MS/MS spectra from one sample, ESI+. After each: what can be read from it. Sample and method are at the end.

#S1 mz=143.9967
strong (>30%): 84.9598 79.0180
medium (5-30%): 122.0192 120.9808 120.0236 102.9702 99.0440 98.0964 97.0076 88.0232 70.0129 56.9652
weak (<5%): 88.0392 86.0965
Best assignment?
Reads as inorganic or metal-containing ion. This scan alone may not settle the call. (p = 0.78). Eluted at 3.8 min.

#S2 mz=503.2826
strong (>30%): 503.2830 [C23H44NaO10+ (precursor)]
medium (5-30%): 133.0859 89.0598 [C4H9O2+]
weak (<5%): 331.1726 [C14H28NaO7+] 221.1376 [C10H21O5+] 177.1120 [C8H17O4+] 124.0807 115.0754 [C6H11O2+] 103.0390 [C4H7O3+] 102.0675 87.0442 [C4H7O2+] 80.0546 73.0652 [C4H9O+] 73.0287 [C3H5O2+]
Best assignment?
Ion C23H44NaO10+, likely [M+Na]+ of C23H44O10; structure open. Another ion of the same compound would help confirm this. (p = 0.74). Eluted at 4.2 min.

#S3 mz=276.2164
strong (>30%): 234.9517 199.1329 [C11H19O3+ loss of C3H11NO] 139.1118 [C9H15O+] 87.0442 [C4H7O2+]
medium (5-30%): 276.2167 [C14H30NO4+ (precursor)] 257.9675 252.9624 235.9512 121.1012 [C9H13+] 97.0649 [C6H9O+] 95.0856 [C7H11+] 81.0701 [C6H9+] 57.0340 [C3H5O+]
weak (<5%): 93.0700 [C7H9+]
Annotation?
Ion formula probably C14H30NO4+. Another ion of the same compound would help confirm this. (p = 0.71). Eluted at 4.2 min.

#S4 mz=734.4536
strong (>30%): 215.1280 [C11H19O4+] 89.0598 [C4H9O2+]
medium (5-30%): 303.1795 [C15H27O6+] 259.1537 [C13H23O5+] 216.1313 133.0859 125.0961 [C8H13O+] 97.1012 [C7H13+]
weak (<5%): 347.2065 [C17H31O7+] 241.1432 197.1171 177.1122 [C8H17O4+] 99.0440 87.0441 [C4H7O2+]
What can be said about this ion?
Ion C33H68NO16+, likely [M+NH4]+ of C33H64O16; structure open. (p = 0.86). Eluted at 4.2 min.

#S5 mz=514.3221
strong (>30%): 215.1280 [C11H19O4+]
medium (5-30%): 303.1795 259.1537 [C13H23O5+] 133.0859 125.0961 [C8H13O+] 97.1012 [C7H13+] 89.0597 [C4H9O2+]
weak (<5%): 479.2849 [C23H43O10+ loss of H2O + NH3] 347.2064 216.1312 197.1171
What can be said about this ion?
Ion C23H48NO11+, likely [M+NH4]+ of C23H44O11; structure open. (p = 0.87). Eluted at 4.0 min.
Candidates for C23H44O11 [M+NH4]+, with the chance of each: O=C(O)CCCCCCCC(=O)OCCOCCOCCOCCOCCOCCOCCO (in silico), p=15%; O=C(CCCCCCCC(=O)OCCOCCOCCOCCO)OCCOCCOCCO (in silico), p=7%; none of these, p=78%

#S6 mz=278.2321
strong (>30%): 278.2321 [C14H32NO4+ (precursor)] 186.1852 [C11H24NO+ loss of C3H8O3]
medium (5-30%): 230.2114 [C13H28NO2+ loss of CH4O2] 199.1328 141.0910 [C8H13O2+] 123.0804 [C8H11O+] 88.0757 [C4H10NO+] 81.0700 [C6H9+]
weak (<5%): 243.1590 236.9489 201.1118 166.1074 [C6H16NO4+] 95.0855 [C7H11+] 86.0601 [C4H8NO+]
Best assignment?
Ion formula probably C14H32NO4+. This scan alone may not settle the call. (p = 0.77). Eluted at 3.8 min.

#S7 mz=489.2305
strong (>30%): 489.2302 [C21H38NaO11+ (precursor)]
medium (5-30%): 431.2250 [C19H36NaO9+ loss of C2H2O2] 319.1360 [C12H24NaO8+] 275.1097 [C10H20NaO7+] 133.0859 89.0597 [C4H9O2+] 87.0441 [C4H7O2+]
weak (<5%): 471.2203 [C21H36NaO10+ loss of H2O] 320.1397 261.1310 [C10H22NaO6+] 177.1121 [C8H17O4+] 103.0390 [C4H7O3+] 102.0677 73.0287 [C3H5O2+]
Best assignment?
Ion C21H38NaO11+, likely [M+Na]+ of C21H38O11; structure open. (p = 0.79). Eluted at 4.0 min.

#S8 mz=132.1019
strong (>30%): 86.0965 [C5H12N+ loss of CH2O2]
medium (5-30%): 122.0193 97.0285 88.0232 79.0180
weak (<5%): 132.1019 [C6H14NO2+ (precursor)] 99.0033 87.0998 69.0702 [C5H9+ loss of CH5NO2] 60.0448 56.9653
Annotation?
Tentatively Leucine, CC(C)CC(N)C(=O)O or a related isomer (C6H13NO2, [M+H]+). (p = 0.50). Eluted at 4.1 min.
Candidates for C6H13NO2 [M+H]+, with the chance of each: Leucine, CC(C)CC(N)C(=O)O, p=50%; Isoleucine, CCC(C)C(N)C(=O)O, p=8%; Norleucine, CCCCC(N)C(=O)O, p=3%; none of these, p=39%

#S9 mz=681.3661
strong (>30%): 681.3672 [C30H58NaO15+ (precursor)]
medium (5-30%): 133.0861 89.0597 [C4H9O2+] 87.0443 [C4H7O2+]
weak (<5%): 507.2751 177.1126 [C8H17O4+] 131.0854 [C10H11+] 99.0441 [C5H7O2+] 95.0491 [C6H7O+] 93.0700 [C7H9+] 91.0541 [C7H7+] 83.0493 [C5H7O+] 81.0335 [C5H5O+] 73.0287 [C3H5O2+]
Best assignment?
Ion C30H58NaO15+, likely [M+Na]+ of C30H58O15; structure open. Another ion of the same compound would help confirm this. (p = 0.86). Eluted at 3.9 min.

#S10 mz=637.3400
strong (>30%): 637.3406 [C28H54NaO14+ (precursor)] 133.0859 89.0597 [C4H9O2+] 87.0441 [C4H7O2+]
medium (5-30%): 188.1034 177.1117 [C8H17O4+] 103.0388 [C4H7O3+] 73.0649 [C4H9O+] 73.0286 [C3H5O2+]
weak (<5%): 517.2990 447.3488 166.0905 113.0599 79.0544
Best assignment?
Ion C28H54NaO14+, likely [M+Na]+ of C28H54O14; structure open. Another ion of the same compound would help confirm this. (p = 0.88). Eluted at 3.9 min.

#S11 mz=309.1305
strong (>30%): 309.1304 [C14H22NaO6+ (precursor)] 249.1097 [C12H18NaO4+ loss of C2H4O2]
medium (5-30%): 286.9320 149.0961 [C10H13O+] 107.0856 [C8H11+]
weak (<5%): 268.9212 258.9363 227.1275 [C12H19O4+ loss of C2H3NaO2] 189.0891 [C10H14NaO2+] 167.1065 [C10H15O2+] 121.1014 [C9H13+] 115.0755 [C6H11O2+] 81.0701 [C6H9+] 55.0548 [C4H7+]
Best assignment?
Ion C14H22NaO6+, likely [M+Na]+ of C14H22O6; structure open. (p = 0.78). Eluted at 4.1 min.

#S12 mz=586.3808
strong (>30%): 215.1281 [C11H19O4+] 185.1174 [C10H17O3+] 133.0860 89.0598 [C4H9O2+]
medium (5-30%): 343.1654 303.1797 [C15H27O6+] 269.1204 259.1537 [C13H23O5+] 216.1318 177.1122 [C8H17O4+] 125.0962 [C8H13O+] 97.1013 [C7H13+] 87.0441 [C4H7O2+] 73.0287 [C3H5O2+]
Identity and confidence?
Ion C27H56NO12+, likely [M+NH4]+ of C27H52O12; structure open. (p = 0.77). Eluted at 4.1 min.

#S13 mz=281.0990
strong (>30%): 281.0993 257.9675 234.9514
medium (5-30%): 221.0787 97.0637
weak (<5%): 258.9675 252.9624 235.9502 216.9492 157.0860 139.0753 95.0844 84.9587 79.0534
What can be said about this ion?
Ion formula probably C12H18NaO6+. This scan alone may not settle the call. Eluted at 3.9 min.

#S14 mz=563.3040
strong (>30%): 563.3044 [C25H48NaO12+ (precursor)]
medium (5-30%): 133.0860 89.0598 [C4H9O2+]
weak (<5%): 375.1994 [C16H32NaO8+] 221.1390 [C10H21O5+] 188.1033 177.1121 [C8H17O4+] 166.0904 144.0770 102.0676 87.0442 [C4H7O2+] 80.0546 73.0651 [C4H9O+] 73.0287 [C3H5O2+]
What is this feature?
Ion C25H48NaO12+, likely [M+Na]+ of C25H48O12; structure open. Another ion of the same compound would help confirm this. (p = 0.84). Eluted at 4.0 min.

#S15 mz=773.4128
strong (>30%): 773.4139 [C33H66NaO18+ (precursor)] 89.0598 [C4H9O2+] 83.0491 [C5H7O+] 81.0337 [C5H5O+] 79.0543 [C6H7+]
medium (5-30%): 133.1017 133.0862 131.0858 [C10H11+] 107.0493 [C7H7O+] 95.0855 [C7H11+] 95.0493 [C6H7O+] 91.0543 [C7H7+] 87.0443 [C4H7O2+] 81.0701 [C6H9+]
Identity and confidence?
Ion C33H66NaO18+, likely [M+Na]+ of C33H66O18; structure open. Another ion of the same compound would help confirm this. (p = 0.71). Eluted at 3.5 min.

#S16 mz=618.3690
strong (>30%): 231.1228 [C11H19O5+] 187.0965 [C9H15O4+] 133.0859 89.0597 [C4H9O2+]
medium (5-30%): 319.1757 [C15H27O7+] 275.1485 [C13H23O6+] 185.1174 [C10H17O3+] 177.1122 [C8H17O4+] 169.0859 [C9H13O3+] 143.0700 [C7H11O3+] 125.0595 [C7H9O2+] 87.0441 [C4H7O2+] 73.0650 [C4H9O+] 73.0286 [C3H5O2+]
Identity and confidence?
Ion C27H56NO14+, likely [M+NH4]+ of C27H52O14; structure open. This scan alone may not settle the call. (p = 0.88). Eluted at 3.7 min.
Candidates for C27H52O14 [M+NH4]+, with the chance of each: O=C(O)CCCCCC(=O)OCCOCCOCCOCCOCCOCCOCCOCCOCCOCCO (in silico), p=13%; none of these, p=87%

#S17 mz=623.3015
strong (>30%): 623.3079 [C27H52KO13+ (precursor)] 225.1853 [C14H25O2+] 133.0860 89.0598 [C4H9O2+]
medium (5-30%): 564.3043 226.1890 188.1029 177.1123 [C8H17O4+] 131.0700 [C6H11O3+] 103.0389 [C4H7O3+] 90.0629 87.0442 [C4H7O2+] 73.0650 [C4H9O+] 73.0287 [C3H5O2+]
What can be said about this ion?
Ion formula probably C27H52KO13+. Another ion of the same compound would help confirm this. (p = 0.54). Eluted at 4.1 min.

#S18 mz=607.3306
strong (>30%): 607.3311 [C29H51O13+ (precursor)]
medium (5-30%): 133.0861 89.0598 [C4H9O2+]
weak (<5%): 419.2250 177.1121 [C8H17O4+] 166.0896 144.0773 102.0678 87.0443 [C4H7O2+] 80.0546 73.0651 [C4H9O+] 73.0287 [C3H5O2+] 58.0418
Annotation?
Ion formula probably C29H51O13+. This scan alone may not settle the call. (p = 0.82). Eluted at 4.1 min.
Candidates for C29H50O13 [M+H]+, with the chance of each: O=Cc1ccc(OCCOCCOCCOCCOCCOCCOCCOCCOCCOCCOCCO)cc1, p=15%; none of these, p=85%

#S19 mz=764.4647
strong (>30%): 201.1122 [C10H17O4+] 89.0598 [C4H9O2+]
medium (5-30%): 289.1642 [C14H25O6+] 245.1383 [C12H21O5+] 183.1018 [C10H15O3+] 177.1122 [C8H17O4+] 133.0860 87.0442 [C4H7O2+] 83.0856 [C6H11+]
weak (<5%): 333.1913 [C16H29O7+] 199.1323 111.0804 [C7H11O+] 99.0441 [C5H7O2+] 81.0336 [C5H5O+]
Annotation?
Ion formula probably C34H70NO17+. (p = 0.67). Eluted at 4.0 min.
Candidates for C34H66O17 [M+NH4]+, with the chance of each: O=C(O)CCCCCCC(=O)OCCOCCOCCOCCOCCOCCOCCOCCOCCOCCOCCOCCOCCO (in silico), p=17%; none of these, p=83%

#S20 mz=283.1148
strong (>30%): 283.1151 [C12H20NaO6+ (precursor)] 89.0598 [C4H9O2+]
medium (5-30%): 223.0943 [C10H16NaO4+ loss of C2H4O2] 205.0910 133.0859
weak (<5%): 268.9781 259.9641 236.9485 177.1122 [C8H17O4+] 163.0731 [C8H12NaO2+] 123.0806 [C8H11O+] 95.0855 [C7H11+] 83.0857 [C6H11+] 81.0701 [C6H9+]
Identity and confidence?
Ion C12H20NaO6+, likely [M+Na]+ of C12H20O6; structure open. (p = 0.86). Eluted at 3.7 min.

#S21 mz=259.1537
strong (>30%): 259.1538 [C13H23O5+ (precursor)] 235.9511 215.1279 [C11H19O4+ loss of C2H4O]
medium (5-30%): 236.9483 234.9516 197.1170 [C11H17O3+ loss of C2H6O2] 125.0961 [C8H13O+] 107.0854 [C8H11+] 99.0440 [C5H7O2+] 97.1012 [C7H13+] 83.0855 [C6H11+] 79.0544 [C6H7+] 67.0545 [C5H7+] 55.0547 [C4H7+]
Which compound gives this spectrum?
Ion C13H23O5+, likely [M+H]+ of C13H22O5; structure open. (p = 0.74). Eluted at 3.5 min.
Candidates, with the chance of each: 1,4,7-trioxacyclohexadecane-8,16-dione, O=C1CCCCCCCC(=O)OCCOCCO1 as [M+H]+, p=37%; bis(2-hydroxyethyl) nonanedioate, O=C(CCCCCCCC(=O)OCCO)OCCO as [M+H-H2O]+, p=6%; none of these, p=57%

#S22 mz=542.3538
strong (>30%): 199.1329 [C11H19O3+]
medium (5-30%): 200.1362 133.0859 109.1012 [C8H13+] 89.0598 [C4H9O2+] 73.0287 [C3H5O2+]
weak (<5%): 177.1122 87.0441 67.0546
Best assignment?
Ion C25H52NO11+, likely [M+NH4]+ of C25H48O11; structure open. (p = 0.74). Eluted at 4.2 min.

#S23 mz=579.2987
strong (>30%): 579.2994 [C25H48NaO13+ (precursor)] 133.0860 89.0597 [C4H9O2+] 87.0442 [C4H7O2+]
medium (5-30%): 532.7500 532.2488 233.0702 177.1121 [C8H17O4+] 163.0282 131.0703 [C6H11O3+] 103.0390 [C4H7O3+] 95.0492 [C6H7O+] 73.0287 [C3H5O2+] 71.0494 [C4H7O+]
What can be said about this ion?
Ion C25H48NaO13+, likely [M+Na]+ of C25H48O13; structure open. Another ion of the same compound would help confirm this. (p = 0.86). Eluted at 3.6 min.

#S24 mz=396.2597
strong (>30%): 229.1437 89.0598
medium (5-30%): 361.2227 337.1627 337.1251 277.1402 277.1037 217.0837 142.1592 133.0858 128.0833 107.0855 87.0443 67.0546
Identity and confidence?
Precursor loses H2O + NH3 to 361.2227. By mass alone: 142.1592 C9H20N+, 107.0855 C8H11+, 89.0598 C4H9O2+, 87.0443 C4H7O2+, 67.0546 C5H7+. Often a marker: 89.0598 (polyethylene glycol unit); isomers are possible. Ranked ion formulas (unconfirmed): C18H38NO8+, score 0.15. Eluted at 4.1 min.

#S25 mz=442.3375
strong (>30%): 117.0910 [C6H13O2+] 59.0496 [C3H7O+]
medium (5-30%): 175.1330 [C9H19O3+] 57.0340 [C3H5O+]
weak (<5%): 425.3112 233.1748 115.0754
What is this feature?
[M+NH4]+ of C21H44O8, probably PPG (7), CC(O)COC(C)COC(C)COC(C)COC(C)COC(C)COC(C)CO. Likely class: Organooxygen compounds. (p = 0.86). Eluted at 4.2 min.
Candidates for C21H44O8 [M+NH4]+, with the chance of each: PPG (7), CC(O)COC(C)COC(C)COC(C)COC(C)COC(C)COC(C)CO, p=86%; CC(O)COCC(C)OCC(C)OCC(C)OCC(C)OCC(C)OCC(C)O, p=3%; none of these, p=11%

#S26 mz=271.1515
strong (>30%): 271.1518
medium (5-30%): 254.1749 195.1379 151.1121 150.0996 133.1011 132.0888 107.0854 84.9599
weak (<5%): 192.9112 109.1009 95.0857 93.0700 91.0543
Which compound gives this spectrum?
Reads as inorganic or metal-containing ion. This scan alone may not settle the call. (p = 0.78). Eluted at 4.1 min.

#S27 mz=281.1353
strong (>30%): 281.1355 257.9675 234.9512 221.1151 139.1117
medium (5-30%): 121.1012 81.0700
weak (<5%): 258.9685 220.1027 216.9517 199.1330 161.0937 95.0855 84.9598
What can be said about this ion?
Reads as metal adduct ion. (p = 0.56). Eluted at 4.2 min.

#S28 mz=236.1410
strong (>30%): 236.1411 [C11H23ClNO2+ (precursor)] 142.1226 [C8H16NO+ loss of C3H7ClO] 136.0523 [C5H11ClNO+]
medium (5-30%): 212.9641 180.0784 [C7H15ClNO2+ loss of C4H8] 123.1167 [C9H15+] 96.0210 [C2H7ClNO+]
weak (<5%): 213.9226 184.9691 168.9744 143.1264 81.0699
Annotation?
Ion formula probably C11H23ClNO2+. This scan alone may not settle the call. (p = 0.71). Eluted at 3.9 min.
Candidates for C11H22ClNO2 [M+H]+, with the chance of each: CC1(C)CC(O)CC(C)(C)N1OCCCl (in silico), p=12%; none of these, p=88%

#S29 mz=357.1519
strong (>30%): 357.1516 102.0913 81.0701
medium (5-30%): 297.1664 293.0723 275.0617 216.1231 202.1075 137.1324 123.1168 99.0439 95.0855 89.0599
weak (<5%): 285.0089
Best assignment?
By mass alone: 137.1324 C10H17+, 123.1168 C9H15+, 102.0913 C5H12NO+, 99.0439 C5H7O2+, 95.0855 C7H11+, 89.0599 C4H9O2+, 81.0701 C6H9+. Often a marker: 89.0599 (polyethylene glycol unit); isomers are possible. Eluted at 3.7 min.

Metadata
Species: Homo sapiens
Acquired on: Q Exactive
Study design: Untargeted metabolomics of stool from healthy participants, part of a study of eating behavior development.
Extract: ethanol-water (9:1)
Material: stool
Method: C18 RP-UHPLC, Q Exactive, positive mode
Clinical group: healthy
Dataset: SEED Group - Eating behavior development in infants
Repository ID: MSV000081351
